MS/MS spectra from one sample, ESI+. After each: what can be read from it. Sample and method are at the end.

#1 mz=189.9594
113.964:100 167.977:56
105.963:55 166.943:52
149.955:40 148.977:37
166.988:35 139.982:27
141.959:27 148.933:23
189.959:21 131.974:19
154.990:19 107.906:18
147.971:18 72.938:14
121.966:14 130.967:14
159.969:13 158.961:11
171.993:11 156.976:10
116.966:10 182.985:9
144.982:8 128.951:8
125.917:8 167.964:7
Likely inorganic or metal-containing ion. Retention 12.3 min.

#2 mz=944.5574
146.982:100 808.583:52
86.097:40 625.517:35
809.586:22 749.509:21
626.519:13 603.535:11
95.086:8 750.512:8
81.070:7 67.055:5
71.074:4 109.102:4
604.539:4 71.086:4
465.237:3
By mass alone: 95.086 C7H11+, 86.097 C5H12N+, 81.070 C6H9+. Retention 12.1 min.

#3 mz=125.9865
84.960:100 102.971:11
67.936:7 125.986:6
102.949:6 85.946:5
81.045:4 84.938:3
Likely calcium adduct ion: CaC3H4NO2+. Retention 12.4 min.

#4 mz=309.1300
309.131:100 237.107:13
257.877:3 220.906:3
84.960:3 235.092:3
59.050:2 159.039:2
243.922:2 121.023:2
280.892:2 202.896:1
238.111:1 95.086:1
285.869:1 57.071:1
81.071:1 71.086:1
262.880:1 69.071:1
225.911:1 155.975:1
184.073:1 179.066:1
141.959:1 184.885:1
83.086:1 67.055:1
Best ion formula, uncertain: C11H21N2O8+. This spectrum alone may not be enough to confirm it. Retention 12.2 min.

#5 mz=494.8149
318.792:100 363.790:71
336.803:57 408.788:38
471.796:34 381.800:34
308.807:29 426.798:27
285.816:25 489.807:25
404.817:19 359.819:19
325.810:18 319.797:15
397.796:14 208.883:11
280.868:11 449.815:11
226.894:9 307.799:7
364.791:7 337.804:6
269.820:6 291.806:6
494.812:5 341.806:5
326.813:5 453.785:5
Likely inorganic or metal-containing ion. Retention 12.4 min.

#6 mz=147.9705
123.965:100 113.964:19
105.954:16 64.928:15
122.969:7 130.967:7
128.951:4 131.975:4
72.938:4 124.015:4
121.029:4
Likely inorganic or metal-containing ion. Retention 12.4 min.

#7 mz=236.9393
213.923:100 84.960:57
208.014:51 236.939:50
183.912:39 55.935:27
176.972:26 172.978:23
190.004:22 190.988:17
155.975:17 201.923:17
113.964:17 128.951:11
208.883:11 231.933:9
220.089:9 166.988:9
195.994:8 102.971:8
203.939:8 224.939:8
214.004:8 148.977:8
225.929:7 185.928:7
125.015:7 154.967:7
Likely inorganic or metal-containing ion. Retention 12.3 min.

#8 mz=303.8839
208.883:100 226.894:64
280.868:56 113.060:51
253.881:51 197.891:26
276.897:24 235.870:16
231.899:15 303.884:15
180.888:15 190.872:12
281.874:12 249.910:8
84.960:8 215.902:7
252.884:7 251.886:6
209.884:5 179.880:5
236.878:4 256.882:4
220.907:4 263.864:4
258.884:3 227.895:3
Likely inorganic or metal-containing ion. Retention 12.3 min.

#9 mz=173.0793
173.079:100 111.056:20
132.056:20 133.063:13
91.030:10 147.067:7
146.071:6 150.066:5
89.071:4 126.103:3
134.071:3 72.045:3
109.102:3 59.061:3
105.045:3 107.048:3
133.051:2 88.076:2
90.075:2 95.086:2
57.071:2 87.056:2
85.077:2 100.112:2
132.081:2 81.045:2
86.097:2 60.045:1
By mass alone: 134.071 C7H8N3+, 111.056 C5H7N2O+, 91.030 C5H3N2+. Retention 12.0 min.

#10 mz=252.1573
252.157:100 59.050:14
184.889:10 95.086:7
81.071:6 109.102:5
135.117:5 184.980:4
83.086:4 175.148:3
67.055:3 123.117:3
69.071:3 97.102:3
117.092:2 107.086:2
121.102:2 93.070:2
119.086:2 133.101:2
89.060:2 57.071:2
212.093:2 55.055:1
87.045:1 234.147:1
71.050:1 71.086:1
By mass alone: 95.086 C7H11+, 81.071 C6H9+, 59.050 C3H7O+. Retention 12.0 min.

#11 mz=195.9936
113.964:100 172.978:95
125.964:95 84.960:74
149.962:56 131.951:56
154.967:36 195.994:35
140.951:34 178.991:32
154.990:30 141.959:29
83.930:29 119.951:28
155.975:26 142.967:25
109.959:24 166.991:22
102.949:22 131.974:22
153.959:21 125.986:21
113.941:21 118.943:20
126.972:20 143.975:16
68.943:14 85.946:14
Likely inorganic or metal-containing ion. Retention 12.2 min.

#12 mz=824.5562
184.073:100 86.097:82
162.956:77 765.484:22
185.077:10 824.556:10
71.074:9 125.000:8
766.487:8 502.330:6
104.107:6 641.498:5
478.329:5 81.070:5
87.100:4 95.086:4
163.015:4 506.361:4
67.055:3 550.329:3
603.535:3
Mass differences fit C3H9N to 765.484. By mass alone: 104.107 C5H14NO+, 86.097 C5H12N+. Retention 12.1 min.

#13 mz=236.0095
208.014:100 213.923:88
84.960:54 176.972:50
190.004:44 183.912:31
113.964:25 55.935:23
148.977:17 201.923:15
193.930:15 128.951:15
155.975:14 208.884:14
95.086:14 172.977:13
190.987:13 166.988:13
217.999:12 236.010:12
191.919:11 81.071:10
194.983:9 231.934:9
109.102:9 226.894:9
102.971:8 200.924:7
Likely inorganic or metal-containing ion. Retention 12.4 min.

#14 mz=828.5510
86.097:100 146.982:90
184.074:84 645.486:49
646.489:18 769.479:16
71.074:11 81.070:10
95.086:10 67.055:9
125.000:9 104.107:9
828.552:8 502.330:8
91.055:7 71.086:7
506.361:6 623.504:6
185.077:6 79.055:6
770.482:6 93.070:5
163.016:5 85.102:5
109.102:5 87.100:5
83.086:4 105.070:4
Mass differences fit C3H9N to 769.479. C46H80NNaO8P+; most likely C46H80NO8P as [M+Na]+. No structure assigned. Retention 12.1 min.

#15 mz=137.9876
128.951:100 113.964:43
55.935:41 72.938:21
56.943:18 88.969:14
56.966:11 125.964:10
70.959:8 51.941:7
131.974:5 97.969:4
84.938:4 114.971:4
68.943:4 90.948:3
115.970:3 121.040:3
Likely inorganic or metal-containing ion. Retention 12.5 min.

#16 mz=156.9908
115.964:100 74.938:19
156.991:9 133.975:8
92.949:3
Likely inorganic or metal-containing ion. Retention 12.1 min.

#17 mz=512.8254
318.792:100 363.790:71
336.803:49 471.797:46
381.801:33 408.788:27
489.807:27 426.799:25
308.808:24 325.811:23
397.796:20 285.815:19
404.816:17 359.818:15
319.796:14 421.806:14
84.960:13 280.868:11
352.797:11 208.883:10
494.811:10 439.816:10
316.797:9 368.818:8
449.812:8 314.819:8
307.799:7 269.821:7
Likely inorganic or metal-containing ion. Retention 12.4 min.

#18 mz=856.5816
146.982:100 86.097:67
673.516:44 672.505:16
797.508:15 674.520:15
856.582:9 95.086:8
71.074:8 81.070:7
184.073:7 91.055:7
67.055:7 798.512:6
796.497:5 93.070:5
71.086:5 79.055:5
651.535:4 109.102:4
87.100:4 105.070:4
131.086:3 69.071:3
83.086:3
Mass differences fit C3H9N to 797.508. C48H84NNaO8P+; most likely C48H84NO8P as [M+Na]+. No structure assigned. Retention 12.1 min.

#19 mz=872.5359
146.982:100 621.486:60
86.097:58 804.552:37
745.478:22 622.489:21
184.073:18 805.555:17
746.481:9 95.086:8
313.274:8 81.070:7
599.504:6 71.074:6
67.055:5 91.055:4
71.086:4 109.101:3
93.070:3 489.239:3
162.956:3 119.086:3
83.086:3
By mass alone: 95.086 C7H11+, 86.097 C5H12N+, 81.070 C6H9+. Retention 12.1 min.

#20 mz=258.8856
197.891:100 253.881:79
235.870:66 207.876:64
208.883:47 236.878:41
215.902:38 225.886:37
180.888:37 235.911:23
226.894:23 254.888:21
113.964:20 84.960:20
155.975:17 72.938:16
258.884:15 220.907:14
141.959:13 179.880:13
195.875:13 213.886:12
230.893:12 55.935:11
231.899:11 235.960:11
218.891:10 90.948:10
Likely inorganic or metal-containing ion. Retention 12.5 min.

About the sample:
Instrument: Q Exactive
Preparation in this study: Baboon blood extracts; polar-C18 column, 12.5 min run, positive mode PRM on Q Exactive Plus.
Run type: standard
Method: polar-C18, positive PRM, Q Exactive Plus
Study: Massive UTEP BB Pos PRM 04192019
Accession: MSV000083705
